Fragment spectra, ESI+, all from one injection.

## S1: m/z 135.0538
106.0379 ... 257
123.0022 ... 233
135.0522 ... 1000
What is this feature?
Ion formula C5H8N2NaO+; adduct and structure open. This ion alone may not settle the call. Retention 48 s.

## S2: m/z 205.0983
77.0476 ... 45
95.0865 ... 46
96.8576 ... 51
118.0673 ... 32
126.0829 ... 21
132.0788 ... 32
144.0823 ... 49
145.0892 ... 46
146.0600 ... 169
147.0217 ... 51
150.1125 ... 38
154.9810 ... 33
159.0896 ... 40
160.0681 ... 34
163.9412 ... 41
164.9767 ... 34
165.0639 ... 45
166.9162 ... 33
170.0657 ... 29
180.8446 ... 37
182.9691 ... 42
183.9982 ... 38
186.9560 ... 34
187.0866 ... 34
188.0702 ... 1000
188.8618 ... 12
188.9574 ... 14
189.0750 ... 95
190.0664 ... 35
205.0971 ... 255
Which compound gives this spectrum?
[M+H]+ of C11H12N2O2, probably Tryptophan, NC(Cc1c[nH]c2ccccc12)C(=O)O. Likely class: Indoles and derivatives. This scan alone may not settle the call. Retention 53 s.
Fragment ions: 95.0865: C7H11+; 146.0600: C9H8NO+; 188.0702: C11H10NO2+; 205.0971: C11H13N2O2+ (precursor)
Candidates for C11H12N2O2 [M+H]+, with the chance of each: Tryptophan, NC(Cc1c[nH]c2ccccc12)C(=O)O 0.79; not listed 0.21

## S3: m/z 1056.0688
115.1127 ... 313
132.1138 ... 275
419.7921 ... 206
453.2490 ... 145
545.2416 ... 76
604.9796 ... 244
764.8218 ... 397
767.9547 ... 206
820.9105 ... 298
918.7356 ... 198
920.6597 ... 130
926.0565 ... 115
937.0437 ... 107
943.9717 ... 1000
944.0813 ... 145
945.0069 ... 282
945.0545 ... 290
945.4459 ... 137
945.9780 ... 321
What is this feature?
Low-mass fragments fit 132.1138 C5H14N3O+, 115.1127 C7H15O+. No confident formula. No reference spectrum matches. Retention 61 s.

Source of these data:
Source: Homo sapiens
MS platform: maXis
This injection: extract: ethanol-water (1:1); material: hand skin swab; method: C18 reverse phase, ESI positive, maXis; clinical group: healthy
Dataset: Trace detection of skin molecules on objects Volunteers 1-11 MS/MS Data
MassIVE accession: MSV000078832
